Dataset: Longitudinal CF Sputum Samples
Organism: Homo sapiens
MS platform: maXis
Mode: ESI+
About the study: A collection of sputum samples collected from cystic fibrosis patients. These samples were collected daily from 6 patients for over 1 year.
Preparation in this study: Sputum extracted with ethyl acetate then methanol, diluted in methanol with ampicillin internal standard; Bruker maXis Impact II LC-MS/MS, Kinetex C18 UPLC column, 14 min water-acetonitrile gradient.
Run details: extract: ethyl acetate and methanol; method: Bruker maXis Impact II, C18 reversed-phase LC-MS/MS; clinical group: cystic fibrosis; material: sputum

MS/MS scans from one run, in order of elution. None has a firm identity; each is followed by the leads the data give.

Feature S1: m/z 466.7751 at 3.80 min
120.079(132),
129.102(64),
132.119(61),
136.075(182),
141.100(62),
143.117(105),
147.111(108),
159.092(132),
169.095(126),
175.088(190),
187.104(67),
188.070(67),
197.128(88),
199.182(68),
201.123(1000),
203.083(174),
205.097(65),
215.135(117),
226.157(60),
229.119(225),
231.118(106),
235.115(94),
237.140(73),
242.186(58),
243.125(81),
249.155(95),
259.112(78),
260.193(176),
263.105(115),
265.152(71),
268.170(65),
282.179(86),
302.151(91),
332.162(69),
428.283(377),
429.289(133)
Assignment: Fragments with one fitting formula: 147.111 C6H15N2O2+, 136.075 C8H10NO+, 129.102 C6H13N2O+. Commonly read as 136.075 (tyrosine immonium), though other structures fit.

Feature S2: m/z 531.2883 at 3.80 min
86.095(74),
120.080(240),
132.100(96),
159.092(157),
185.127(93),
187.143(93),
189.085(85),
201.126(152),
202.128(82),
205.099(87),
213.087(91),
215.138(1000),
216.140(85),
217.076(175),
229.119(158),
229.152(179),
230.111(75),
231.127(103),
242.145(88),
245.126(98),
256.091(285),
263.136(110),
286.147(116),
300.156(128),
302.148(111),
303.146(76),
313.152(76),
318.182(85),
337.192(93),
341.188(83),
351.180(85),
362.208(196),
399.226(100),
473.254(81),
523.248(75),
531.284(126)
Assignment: Fragments with one fitting formula: 120.080 C8H10N+, 86.095 C5H12N+. Commonly read as 120.080 (phenylalanine immonium), though other structures fit.

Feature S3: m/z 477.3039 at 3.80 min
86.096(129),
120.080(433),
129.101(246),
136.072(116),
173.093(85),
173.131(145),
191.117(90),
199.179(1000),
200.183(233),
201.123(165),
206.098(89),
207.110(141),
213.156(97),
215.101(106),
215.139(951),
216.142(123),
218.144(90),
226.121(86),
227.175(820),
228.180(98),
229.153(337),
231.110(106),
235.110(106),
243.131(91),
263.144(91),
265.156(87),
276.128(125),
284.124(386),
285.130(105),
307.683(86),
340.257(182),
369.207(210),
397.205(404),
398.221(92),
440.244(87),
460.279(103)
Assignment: Fragments with one fitting formula: 173.131 C13H17+, 120.080 C8H10N+, 86.096 C5H12N+. Commonly read as 120.080 (phenylalanine immonium), though other structures fit. Candidate ion formulas, none certain: C23H42N4NaO5+ (86% of fragment height).

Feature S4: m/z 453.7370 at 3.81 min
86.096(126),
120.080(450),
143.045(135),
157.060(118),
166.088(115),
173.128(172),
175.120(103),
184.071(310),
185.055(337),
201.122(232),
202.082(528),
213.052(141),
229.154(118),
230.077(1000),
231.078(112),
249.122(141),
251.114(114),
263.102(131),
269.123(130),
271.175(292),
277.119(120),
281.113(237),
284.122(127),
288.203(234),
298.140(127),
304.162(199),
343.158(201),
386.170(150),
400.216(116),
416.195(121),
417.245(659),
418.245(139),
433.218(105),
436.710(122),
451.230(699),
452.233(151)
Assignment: Losses from the precursor: NH3 to 436.710. Fragments with one fitting formula: 157.060 C6H9N2O3+, 120.080 C8H10N+, 86.096 C5H12N+. Commonly read as 120.080 (phenylalanine immonium), though other structures fit.

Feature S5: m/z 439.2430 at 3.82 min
86.097(92),
102.054(130) (C4H8NO2+),
116.069(163),
120.080(497) (C8H10N+),
129.102(249) (C6H13N2O+),
136.074(194) (C8H10NO+),
141.102(140) (C7H13N2O+),
147.115(171) (C11H15+),
155.119(158),
156.101(117) (C8H14NO2+),
160.111(87) (C11H14N+),
183.111(145) (C9H15N2O2+),
183.148(146) (C10H19N2O+),
185.160(100),
197.124(111),
201.122(1000) (C9H17N2O3+),
211.151(85),
215.139(761) (C10H19N2O3+),
216.143(100),
229.119(109) (C15H17O2+),
229.158(91) (C16H21O+),
231.118(104),
234.142(101),
243.109(224) (C11H17NO5+•),
249.097(90) (C10H17O7+),
256.116(112) (C12H18NO5+),
260.198(305) (C17H26NO+),
277.111(85),
357.219(92),
373.147(163),
373.187(103) (C21H27NO5+•),
381.188(87) (C20H29O7+),
390.186(221) (C21H28NO6+),
391.195(107) (C21H29NO6+•),
407.268(146),
425.247(89)
Assignment: Tentative composition C22H35N2O7+. This scan alone may not settle the call.

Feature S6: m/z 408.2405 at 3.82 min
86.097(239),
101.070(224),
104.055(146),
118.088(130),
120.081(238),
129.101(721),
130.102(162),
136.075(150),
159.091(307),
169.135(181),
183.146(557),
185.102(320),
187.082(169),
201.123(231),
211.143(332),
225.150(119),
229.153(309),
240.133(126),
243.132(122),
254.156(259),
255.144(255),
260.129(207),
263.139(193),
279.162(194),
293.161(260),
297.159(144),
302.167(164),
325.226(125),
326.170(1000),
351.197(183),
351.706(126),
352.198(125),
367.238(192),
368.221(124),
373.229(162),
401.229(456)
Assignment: Fragments with one fitting formula: 101.070 C4H9N2O+.

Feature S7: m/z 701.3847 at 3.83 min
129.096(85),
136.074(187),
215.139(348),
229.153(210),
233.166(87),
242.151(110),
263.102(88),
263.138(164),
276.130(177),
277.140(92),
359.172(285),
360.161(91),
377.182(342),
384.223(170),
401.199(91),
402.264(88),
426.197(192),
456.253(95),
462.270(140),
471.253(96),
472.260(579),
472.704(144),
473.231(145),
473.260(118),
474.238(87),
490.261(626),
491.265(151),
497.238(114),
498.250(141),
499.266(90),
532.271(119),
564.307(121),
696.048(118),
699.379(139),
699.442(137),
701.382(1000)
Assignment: Candidate ion formulas, none certain: C44H50FN4O3+ (88% of fragment height); C41H51F2N4O4+ (88% of fragment height); C38H52F3N4O5+ (88% of fragment height).

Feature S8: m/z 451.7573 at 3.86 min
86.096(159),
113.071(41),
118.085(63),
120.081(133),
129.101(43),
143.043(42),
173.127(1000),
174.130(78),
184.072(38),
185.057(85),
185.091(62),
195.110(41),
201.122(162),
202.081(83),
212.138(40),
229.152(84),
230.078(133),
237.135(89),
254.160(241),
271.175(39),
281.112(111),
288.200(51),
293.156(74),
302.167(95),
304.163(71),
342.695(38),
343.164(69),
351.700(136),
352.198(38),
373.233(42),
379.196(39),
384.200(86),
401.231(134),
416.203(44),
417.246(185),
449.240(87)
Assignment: Fragments with one fitting formula: 120.081 C8H10N+, 118.085 C5H12NO2+, 86.096 C5H12N+.

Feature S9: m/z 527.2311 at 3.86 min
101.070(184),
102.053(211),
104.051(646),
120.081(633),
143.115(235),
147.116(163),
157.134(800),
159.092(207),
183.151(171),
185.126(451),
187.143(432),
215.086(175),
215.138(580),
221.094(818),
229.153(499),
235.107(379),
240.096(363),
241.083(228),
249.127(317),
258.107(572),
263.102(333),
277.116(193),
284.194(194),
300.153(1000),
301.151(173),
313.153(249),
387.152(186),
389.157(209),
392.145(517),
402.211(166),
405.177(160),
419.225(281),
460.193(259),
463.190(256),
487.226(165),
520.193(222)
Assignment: Fragments with one fitting formula: 147.116 C11H15+, 120.081 C8H10N+, 102.053 C4H8NO2+, 101.070 C4H9N2O+. Commonly read as 120.081 (phenylalanine immonium), though other structures fit.

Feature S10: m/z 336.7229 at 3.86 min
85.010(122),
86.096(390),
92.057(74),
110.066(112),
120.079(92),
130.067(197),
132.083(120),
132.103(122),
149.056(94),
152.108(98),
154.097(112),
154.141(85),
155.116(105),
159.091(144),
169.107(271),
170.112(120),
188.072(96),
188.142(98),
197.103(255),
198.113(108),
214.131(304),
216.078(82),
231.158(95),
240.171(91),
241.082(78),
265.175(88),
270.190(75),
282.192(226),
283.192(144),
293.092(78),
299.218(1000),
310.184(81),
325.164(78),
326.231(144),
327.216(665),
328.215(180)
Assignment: Fragments with one fitting formula: 120.079 C8H10N+, 86.096 C5H12N+. Commonly read as 86.096 (leucine or isoleucine immonium), though other structures fit.

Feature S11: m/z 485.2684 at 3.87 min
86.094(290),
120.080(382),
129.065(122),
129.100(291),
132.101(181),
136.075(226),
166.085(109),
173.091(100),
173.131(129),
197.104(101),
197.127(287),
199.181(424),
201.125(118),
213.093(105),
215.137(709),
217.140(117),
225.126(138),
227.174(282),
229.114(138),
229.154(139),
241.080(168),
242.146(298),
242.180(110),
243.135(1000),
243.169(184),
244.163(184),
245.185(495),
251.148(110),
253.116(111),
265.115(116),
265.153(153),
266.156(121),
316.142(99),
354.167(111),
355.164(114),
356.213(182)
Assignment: The ion at 243.135 would be the monomer if this is a proton-bound dimer. Fragments with one fitting formula: 173.131 C13H17+, 136.075 C8H10NO+, 129.065 C5H9N2O2+, 120.080 C8H10N+. Commonly read as 136.075 (tyrosine immonium), 120.080 (phenylalanine immonium), though other structures fit.

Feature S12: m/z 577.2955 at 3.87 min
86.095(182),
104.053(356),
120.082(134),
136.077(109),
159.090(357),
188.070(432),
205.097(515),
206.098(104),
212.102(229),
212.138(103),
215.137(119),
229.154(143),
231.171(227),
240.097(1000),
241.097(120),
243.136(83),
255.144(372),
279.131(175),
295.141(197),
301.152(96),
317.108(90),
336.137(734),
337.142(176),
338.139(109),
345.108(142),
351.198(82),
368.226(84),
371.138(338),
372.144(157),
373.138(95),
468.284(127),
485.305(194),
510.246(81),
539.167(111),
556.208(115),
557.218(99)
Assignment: Fragments with one fitting formula: 159.090 C10H11N2+, 86.095 C5H12N+. Commonly read as 159.090 (tryptophan immonium), 86.095 (leucine or isoleucine immonium), though other structures fit.

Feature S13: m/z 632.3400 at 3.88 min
86.095(78) (C5H12N+),
102.054(92) (C4H8NO2+),
130.064(168) (C9H8N+),
136.074(107) (C8H10NO+),
141.103(91),
159.090(473) (C10H11N2+),
160.096(111),
170.060(76),
173.127(81) (C8H17N2O2+),
185.163(126) (C10H21N2O+),
187.083(290),
200.145(157),
201.121(208),
202.083(153) (C8H8N7+),
213.158(249) (C11H21N2O2+),
215.138(201) (C10H19N2O3+),
219.136(88) (C14H19O2+),
227.153(114) (C15H19N2+),
228.132(109) (C10H18N3O3+),
243.138(127) (C16H19O2+),
255.148(351) (C16H19N2O+),
256.152(91),
265.113(189) (C8H17N4O6+),
272.174(1000) (C16H22N3O+),
273.178(261),
283.146(133),
295.164(172),
298.139(91),
300.166(246),
312.170(194),
315.167(169),
333.171(139),
342.195(157),
387.182(106) (C14H25N7O6+•),
474.190(86),
632.338(264) (C30H46N7O8+ (precursor))
Assignment: Tentative composition C30H46N7O8+.

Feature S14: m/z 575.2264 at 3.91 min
104.053(127) (C4H10NS+),
110.069(146),
129.062(219),
129.100(381),
159.091(811) (C10H11N2+),
187.146(123) (C14H19+),
188.071(1000),
195.074(310) (C9H11N2O3+),
201.123(200) (C9H17N2O3+),
205.096(388) (C11H13N2O2+),
212.098(324),
212.138(143) (C10H18N3O2+),
213.079(145),
215.133(323),
217.080(158) (C8H13N2O5+),
217.123(122) (C11H21O2S+),
223.149(141),
226.122(151),
229.123(200),
229.155(257) (C14H19N3+•),
233.163(148) (C14H21N2O+),
237.117(121),
240.097(475) (C10H14N3O4+),
245.138(121),
247.111(187),
251.113(127) (C11H15N4O3+),
259.095(164),
263.144(140),
279.136(183),
279.163(130),
283.147(126),
284.132(121),
301.157(120),
314.209(134) (C20H28NO2+),
336.135(241),
343.136(133)
Assignment: Tentative composition C26H35N6O7S+.

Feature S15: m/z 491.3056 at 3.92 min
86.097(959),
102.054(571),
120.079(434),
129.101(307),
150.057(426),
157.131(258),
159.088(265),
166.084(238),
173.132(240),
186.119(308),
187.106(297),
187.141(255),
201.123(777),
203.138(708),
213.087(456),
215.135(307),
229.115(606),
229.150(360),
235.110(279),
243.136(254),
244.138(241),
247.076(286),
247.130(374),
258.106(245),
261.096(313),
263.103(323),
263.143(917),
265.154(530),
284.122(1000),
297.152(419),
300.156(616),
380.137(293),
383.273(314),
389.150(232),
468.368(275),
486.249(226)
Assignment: Fragments with one fitting formula: 173.132 C13H17+, 102.054 C4H8NO2+, 86.097 C5H12N+. Commonly read as 86.097 (leucine or isoleucine immonium), though other structures fit.
